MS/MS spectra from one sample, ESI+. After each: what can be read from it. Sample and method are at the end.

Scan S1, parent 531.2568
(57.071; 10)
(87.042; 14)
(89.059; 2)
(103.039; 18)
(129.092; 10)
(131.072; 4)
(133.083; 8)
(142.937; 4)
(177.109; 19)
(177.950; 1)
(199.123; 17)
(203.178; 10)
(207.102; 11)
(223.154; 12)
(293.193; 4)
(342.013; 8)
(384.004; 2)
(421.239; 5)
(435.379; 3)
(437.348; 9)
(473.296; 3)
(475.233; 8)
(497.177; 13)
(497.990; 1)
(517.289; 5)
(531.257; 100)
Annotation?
Low-mass fragments fit 103.039 C4H7O3+, 89.059 C4H9O2+, 57.071 C4H9+. No confident formula. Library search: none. Retention 330 s.

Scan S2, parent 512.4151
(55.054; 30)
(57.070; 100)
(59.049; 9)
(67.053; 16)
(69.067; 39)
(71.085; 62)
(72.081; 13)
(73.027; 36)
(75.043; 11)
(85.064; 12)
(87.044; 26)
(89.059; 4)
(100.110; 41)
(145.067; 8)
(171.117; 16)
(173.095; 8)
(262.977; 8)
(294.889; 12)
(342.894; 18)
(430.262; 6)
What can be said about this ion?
Tentatively Dodecylheptaglycol, CCCCCCCCCCCCOCCOCCOCCOCCOCCOCCOCCO or a related isomer (C26H54O8, [M+NH4]+). (p = 0.58). Retention 331 s.
Candidates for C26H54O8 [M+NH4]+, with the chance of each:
- Dodecylheptaglycol, CCCCCCCCCCCCOCCOCCOCCOCCOCCOCCOCCO: 0.58
- other: 0.42
Assigned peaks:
- 55.054 = C4H7+
- 57.070 = C4H9+
- 59.049 = C3H7O+
- 71.085 = C5H11+
- 85.064 = C5H9O+
- 87.044 = C4H7O2+
- 171.117 = C13H15+

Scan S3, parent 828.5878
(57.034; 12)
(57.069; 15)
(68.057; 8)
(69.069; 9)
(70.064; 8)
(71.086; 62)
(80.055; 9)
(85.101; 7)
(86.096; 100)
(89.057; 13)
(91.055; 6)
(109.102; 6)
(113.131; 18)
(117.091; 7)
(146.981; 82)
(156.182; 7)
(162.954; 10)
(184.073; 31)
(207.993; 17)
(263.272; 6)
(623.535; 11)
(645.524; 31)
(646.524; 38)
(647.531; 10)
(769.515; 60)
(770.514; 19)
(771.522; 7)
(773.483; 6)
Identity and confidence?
Best ion formula, uncertain: C47H84NNaO7P+. Retention 334 s.
Assigned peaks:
- 57.034 = C3H5O+
- 57.069 = C4H9+
- 69.069 = C5H9+
- 70.064 = C4H8N+
- 71.086 = C5H11+
- 85.101 = C6H13+
- 86.096 = C5H12N+
- 109.102 = C8H13+
- 117.091 = C6H13O2+
- 146.981 = C2H5NaO4P+
- 769.515 = C44H75NaO7P+ (loss of C3H9N)

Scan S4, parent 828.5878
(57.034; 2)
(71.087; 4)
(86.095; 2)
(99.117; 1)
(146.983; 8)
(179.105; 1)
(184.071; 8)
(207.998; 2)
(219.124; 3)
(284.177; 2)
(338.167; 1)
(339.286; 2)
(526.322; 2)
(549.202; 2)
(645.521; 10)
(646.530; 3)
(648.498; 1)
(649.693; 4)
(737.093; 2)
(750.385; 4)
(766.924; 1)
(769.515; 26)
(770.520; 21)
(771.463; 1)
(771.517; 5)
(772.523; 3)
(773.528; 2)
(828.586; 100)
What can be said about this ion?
Likely formula C47H84NO7P ([M+Na]+, ion C47H84NNaO7P+). Likely class: Glycerophospholipids. (p = 0.84). Retention 334 s.
Assigned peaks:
- 57.034 = C3H5O+
- 86.095 = C5H12N+
- 99.117 = C7H15+
- 146.983 = C2H5NaO4P+
- 207.998 = C3H8NNaO6P+
- 219.124 = C13H17NO2+•
- 339.286 = C19H40NaO3+
- 769.515 = C44H75NaO7P+ (loss of C3H9N)
- 770.520 = C44H76NaO7P+•
- 771.517 = C43H75NNaO7P+•
- 828.586 = C47H84NNaO7P+ precursor

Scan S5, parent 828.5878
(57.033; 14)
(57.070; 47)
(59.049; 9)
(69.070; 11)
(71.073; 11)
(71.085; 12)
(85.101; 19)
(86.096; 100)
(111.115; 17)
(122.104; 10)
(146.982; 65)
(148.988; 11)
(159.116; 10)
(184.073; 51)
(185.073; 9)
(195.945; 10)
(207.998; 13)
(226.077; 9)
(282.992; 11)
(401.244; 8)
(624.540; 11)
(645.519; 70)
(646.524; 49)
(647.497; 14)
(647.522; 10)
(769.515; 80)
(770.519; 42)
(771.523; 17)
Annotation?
Best ion formula, uncertain: C47H84NNaO7P+. Retention 335 s.
Assigned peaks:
- 57.033 = C3H5O+
- 57.070 = C4H9+
- 59.049 = C3H7O+
- 69.070 = C5H9+
- 71.085 = C5H11+
- 85.101 = C6H13+
- 86.096 = C5H12N+
- 146.982 = C2H5NaO4P+
- 159.116 = C12H15+
- 207.998 = C3H8NNaO6P+
- 769.515 = C44H75NaO7P+ (loss of C3H9N)
- 770.519 = C44H76NaO7P+•

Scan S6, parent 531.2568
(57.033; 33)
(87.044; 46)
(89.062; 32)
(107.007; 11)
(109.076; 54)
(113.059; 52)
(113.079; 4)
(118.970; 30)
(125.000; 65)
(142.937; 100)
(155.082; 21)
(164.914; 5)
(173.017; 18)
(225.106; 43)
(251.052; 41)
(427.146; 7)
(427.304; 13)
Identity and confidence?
Low-mass fragments fit 109.076 C6H9N2+, 87.044 C4H7O2+, 57.033 C3H5O+. No confident formula. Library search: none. Retention 330 s.

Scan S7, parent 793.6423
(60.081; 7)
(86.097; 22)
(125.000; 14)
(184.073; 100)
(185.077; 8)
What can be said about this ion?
Likely formula C43H86NO8P ([M+NH4]+, ion C43H90N2O8P+). Likely class: Glycerophospholipids. (p = 0.90). Retention 336 s.
Assigned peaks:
- 60.081 = C3H10N+
- 86.097 = C5H12N+
- 125.000 = C2H6O4P+
- 184.073 = C5H15NO4P+

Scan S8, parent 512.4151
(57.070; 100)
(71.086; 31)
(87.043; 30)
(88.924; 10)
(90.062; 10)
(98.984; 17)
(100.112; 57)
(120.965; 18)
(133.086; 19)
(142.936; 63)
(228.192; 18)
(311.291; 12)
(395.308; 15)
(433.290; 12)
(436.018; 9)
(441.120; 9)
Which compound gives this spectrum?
The ion is C26H58NO8+. Likely class: Organooxygen compounds. A better scan would help confirm this. (p = 0.98). Retention 331 s.
Assigned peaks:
- 57.070 = C4H9+
- 71.086 = C5H11+
- 87.043 = C4H7O2+
- 133.086 = C6H13O3+

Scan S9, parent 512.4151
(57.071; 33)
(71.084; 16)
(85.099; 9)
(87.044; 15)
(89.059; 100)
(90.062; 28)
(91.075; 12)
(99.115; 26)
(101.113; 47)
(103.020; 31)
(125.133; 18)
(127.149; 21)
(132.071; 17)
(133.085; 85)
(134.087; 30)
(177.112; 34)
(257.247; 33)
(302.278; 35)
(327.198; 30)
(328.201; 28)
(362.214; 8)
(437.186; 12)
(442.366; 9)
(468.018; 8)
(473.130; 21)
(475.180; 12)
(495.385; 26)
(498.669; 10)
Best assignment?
Likely formula C26H54O8 ([M+NH4]+, ion C26H58NO8+). Retention 331 s.

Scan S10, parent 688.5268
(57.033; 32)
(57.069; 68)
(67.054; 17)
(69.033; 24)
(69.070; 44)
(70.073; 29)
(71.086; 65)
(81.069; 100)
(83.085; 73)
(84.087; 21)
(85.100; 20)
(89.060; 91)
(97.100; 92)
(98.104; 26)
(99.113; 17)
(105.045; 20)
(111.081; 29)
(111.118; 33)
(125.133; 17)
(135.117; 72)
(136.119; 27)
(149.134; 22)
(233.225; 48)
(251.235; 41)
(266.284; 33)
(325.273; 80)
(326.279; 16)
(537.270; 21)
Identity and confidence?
A weak lead: PE 33:0, C38H76NO8P, [M+H-H2O]+. (p = 0.57). Retention 333 s.
Assigned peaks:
- 57.033 = C3H5O+
- 57.069 = C4H9+
- 67.054 = C5H7+
- 69.033 = C4H5O+
- 69.070 = C5H9+
- 71.086 = C5H11+
- 81.069 = C6H9+
- 83.085 = C6H11+
- 97.100 = C7H13+
- 111.081 = C7H11O+
- 125.133 = C9H17+
- 135.117 = C10H15+
- 233.225 = C17H29+
- 266.284 = C18H36N+
- 325.273 = C20H37O3+

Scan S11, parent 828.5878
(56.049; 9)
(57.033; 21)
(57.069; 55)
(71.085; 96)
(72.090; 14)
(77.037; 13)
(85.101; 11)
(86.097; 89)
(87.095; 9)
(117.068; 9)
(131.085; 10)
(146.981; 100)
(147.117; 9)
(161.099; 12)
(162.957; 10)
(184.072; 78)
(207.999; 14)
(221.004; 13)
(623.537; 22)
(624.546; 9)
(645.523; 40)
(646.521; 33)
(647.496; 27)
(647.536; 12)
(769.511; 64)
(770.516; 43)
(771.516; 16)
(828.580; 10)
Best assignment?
Best ion formula, uncertain: C47H84NNaO7P+. Retention 336 s.
Assigned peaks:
- 56.049 = C3H6N+
- 57.033 = C3H5O+
- 57.069 = C4H9+
- 71.085 = C5H11+
- 85.101 = C6H13+
- 86.097 = C5H12N+
- 131.085 = C10H11+
- 146.981 = C2H5NaO4P+
- 147.117 = C11H15+
- 207.999 = C3H8NNaO6P+
- 769.511 = C44H75NaO7P+ (loss of C3H9N)
- 828.580 = C47H84NNaO7P+ precursor

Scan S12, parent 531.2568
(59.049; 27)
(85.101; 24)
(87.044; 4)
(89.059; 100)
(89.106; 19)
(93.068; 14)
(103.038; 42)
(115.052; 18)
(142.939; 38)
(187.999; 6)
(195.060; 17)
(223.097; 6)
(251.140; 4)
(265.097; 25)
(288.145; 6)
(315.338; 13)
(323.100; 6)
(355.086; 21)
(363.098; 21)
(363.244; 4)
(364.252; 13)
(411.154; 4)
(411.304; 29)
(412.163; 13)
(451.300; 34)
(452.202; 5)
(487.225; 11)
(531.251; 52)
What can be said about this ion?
Precursor loses SO3 to 451.300. Low-mass fragments fit 103.038 C4H7O3+, 89.059 C4H9O2+, 85.101 C6H13+, 59.049 C3H7O+. Commonly read as 89.059 (polyethylene glycol unit), though other structures fit. No confident formula. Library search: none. Retention 330 s.

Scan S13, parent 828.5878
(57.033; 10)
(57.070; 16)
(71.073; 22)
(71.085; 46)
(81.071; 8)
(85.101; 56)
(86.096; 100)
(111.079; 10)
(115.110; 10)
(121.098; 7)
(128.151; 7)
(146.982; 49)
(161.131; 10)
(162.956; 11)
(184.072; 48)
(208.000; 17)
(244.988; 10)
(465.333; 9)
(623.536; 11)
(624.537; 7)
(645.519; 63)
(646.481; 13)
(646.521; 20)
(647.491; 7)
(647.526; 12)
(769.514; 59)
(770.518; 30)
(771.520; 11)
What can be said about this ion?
Best ion formula, uncertain: C47H84NNaO7P+. Retention 332 s.
Assigned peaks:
- 57.033 = C3H5O+
- 57.070 = C4H9+
- 71.085 = C5H11+
- 81.071 = C6H9+
- 85.101 = C6H13+
- 86.096 = C5H12N+
- 111.079 = C5H12NaO+
- 146.982 = C2H5NaO4P+
- 769.514 = C44H75NaO7P+ (loss of C3H9N)
- 770.518 = C44H76NaO7P+•

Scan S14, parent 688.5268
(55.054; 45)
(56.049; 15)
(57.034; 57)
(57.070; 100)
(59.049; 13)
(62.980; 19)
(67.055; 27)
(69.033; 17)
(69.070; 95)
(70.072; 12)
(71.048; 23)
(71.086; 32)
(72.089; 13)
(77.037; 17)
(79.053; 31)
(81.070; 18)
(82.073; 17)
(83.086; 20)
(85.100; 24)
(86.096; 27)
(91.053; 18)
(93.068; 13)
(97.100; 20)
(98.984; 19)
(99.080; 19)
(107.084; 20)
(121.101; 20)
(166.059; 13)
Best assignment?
Best ion formula, uncertain: C38H75NO7P+. (p = 0.88). Retention 332 s.
Assigned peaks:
- 55.054 = C4H7+
- 56.049 = C3H6N+
- 57.034 = C3H5O+
- 57.070 = C4H9+
- 59.049 = C3H7O+
- 67.055 = C5H7+
- 69.033 = C4H5O+
- 69.070 = C5H9+
- 71.048 = C4H7O+
- 71.086 = C5H11+
- 79.053 = C6H7+
- 81.070 = C6H9+
- 83.086 = C6H11+
- 86.096 = C5H12N+
- 97.100 = C7H13+
- 98.984 = H4O4P+
- 99.080 = C6H11O+
- 121.101 = C9H13+

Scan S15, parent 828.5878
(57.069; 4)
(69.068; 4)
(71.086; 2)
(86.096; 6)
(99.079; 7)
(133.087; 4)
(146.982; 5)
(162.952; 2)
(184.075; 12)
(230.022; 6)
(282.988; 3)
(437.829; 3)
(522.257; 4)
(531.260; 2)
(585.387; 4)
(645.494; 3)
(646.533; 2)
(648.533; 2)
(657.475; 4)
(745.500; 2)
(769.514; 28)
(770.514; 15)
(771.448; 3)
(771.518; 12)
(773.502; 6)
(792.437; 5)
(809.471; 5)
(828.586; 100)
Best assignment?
Best ion formula, uncertain: C47H84NNaO7P+. Retention 331 s.
Assigned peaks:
- 57.069 = C4H9+
- 71.086 = C5H11+
- 86.096 = C5H12N+
- 146.982 = C2H5NaO4P+
- 184.075 = C12H10NO+
- 522.257 = C25H42NNaO7P+
- 585.387 = C30H59NaO7P+
- 769.514 = C44H75NaO7P+ (loss of C3H9N)
- 771.518 = C43H75NNaO7P+•
- 828.586 = C47H84NNaO7P+ precursor

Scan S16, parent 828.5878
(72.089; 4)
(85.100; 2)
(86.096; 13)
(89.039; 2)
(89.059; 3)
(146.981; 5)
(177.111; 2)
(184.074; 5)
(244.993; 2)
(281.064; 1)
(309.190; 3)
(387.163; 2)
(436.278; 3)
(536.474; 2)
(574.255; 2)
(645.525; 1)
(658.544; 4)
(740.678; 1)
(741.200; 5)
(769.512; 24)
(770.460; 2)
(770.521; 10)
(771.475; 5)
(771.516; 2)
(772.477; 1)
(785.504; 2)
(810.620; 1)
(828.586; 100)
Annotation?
Best ion formula, uncertain: C47H84NNaO7P+. Retention 336 s.
Assigned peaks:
- 86.096 = C5H12N+
- 89.039 = C7H5+
- 146.981 = C2H5NaO4P+
- 645.525 = C44H69O3+
- 769.512 = C44H75NaO7P+ (loss of C3H9N)
- 770.521 = C44H76NaO7P+•
- 771.516 = C43H75NNaO7P+•
- 828.586 = C47H84NNaO7P+ precursor

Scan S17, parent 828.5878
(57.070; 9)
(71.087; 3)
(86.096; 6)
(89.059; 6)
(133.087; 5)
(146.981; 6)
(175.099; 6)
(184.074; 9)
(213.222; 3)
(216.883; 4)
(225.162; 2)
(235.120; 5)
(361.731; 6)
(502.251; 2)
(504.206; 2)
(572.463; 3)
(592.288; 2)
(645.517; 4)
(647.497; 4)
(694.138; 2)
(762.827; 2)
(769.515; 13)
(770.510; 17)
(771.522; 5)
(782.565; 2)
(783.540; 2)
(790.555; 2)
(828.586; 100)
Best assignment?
Best ion formula, uncertain: C47H84NNaO7P+. (p = 0.57). Retention 332 s.
Assigned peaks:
- 57.070 = C4H9+
- 86.096 = C5H12N+
- 146.981 = C2H5NaO4P+
- 175.099 = C11H13NO+•
- 213.222 = C14H29O+
- 235.120 = C13H17NO3+•
- 572.463 = C34H63NNaO4+
- 769.515 = C44H75NaO7P+ (loss of C3H9N)
- 770.510 = C43H74NNaO7P+ (loss of C4H10)
- 828.586 = C47H84NNaO7P+ precursor

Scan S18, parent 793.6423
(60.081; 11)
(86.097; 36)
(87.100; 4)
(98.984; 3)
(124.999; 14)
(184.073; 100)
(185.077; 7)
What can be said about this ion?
Likely formula C43H86NO8P ([M+NH4]+, ion C43H90N2O8P+). Likely class: Glycerophospholipids. (p = 0.88). Retention 335 s.
Assigned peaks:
- 60.081 = C3H10N+
- 86.097 = C5H12N+
- 124.999 = C2H6O4P+
- 184.073 = C5H15NO4P+

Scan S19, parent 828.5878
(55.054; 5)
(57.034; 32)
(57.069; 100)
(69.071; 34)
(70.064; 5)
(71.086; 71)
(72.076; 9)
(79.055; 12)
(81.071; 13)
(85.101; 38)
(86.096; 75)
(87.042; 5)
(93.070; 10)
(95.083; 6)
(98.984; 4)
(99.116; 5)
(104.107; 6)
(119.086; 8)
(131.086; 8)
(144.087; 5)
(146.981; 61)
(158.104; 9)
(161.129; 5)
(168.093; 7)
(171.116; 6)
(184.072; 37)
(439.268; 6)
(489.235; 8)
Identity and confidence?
Best ion formula, uncertain: C47H84NNaO7P+. Retention 337 s.
Assigned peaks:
- 55.054 = C4H7+
- 57.034 = C3H5O+
- 57.069 = C4H9+
- 69.071 = C5H9+
- 70.064 = C4H8N+
- 71.086 = C5H11+
- 85.101 = C6H13+
- 86.096 = C5H12N+
- 93.070 = C7H9+
- 99.116 = C7H15+
- 104.107 = C5H14NO+
- 119.086 = C9H11+
- 131.086 = C10H11+
- 146.981 = C2H5NaO4P+
- 171.116 = C13H15+
- 184.072 = C10H11NNaO+
- 489.235 = C25H39NaO6P+

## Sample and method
Organism or sample type: Tunicata
Mass spectrometer: 6545 Q-TOF LC/MS
Preparation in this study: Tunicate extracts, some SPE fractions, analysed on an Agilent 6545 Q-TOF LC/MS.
Run details: material: tunicate; method: Agilent 6545 Q-TOF LC/MS
Dataset: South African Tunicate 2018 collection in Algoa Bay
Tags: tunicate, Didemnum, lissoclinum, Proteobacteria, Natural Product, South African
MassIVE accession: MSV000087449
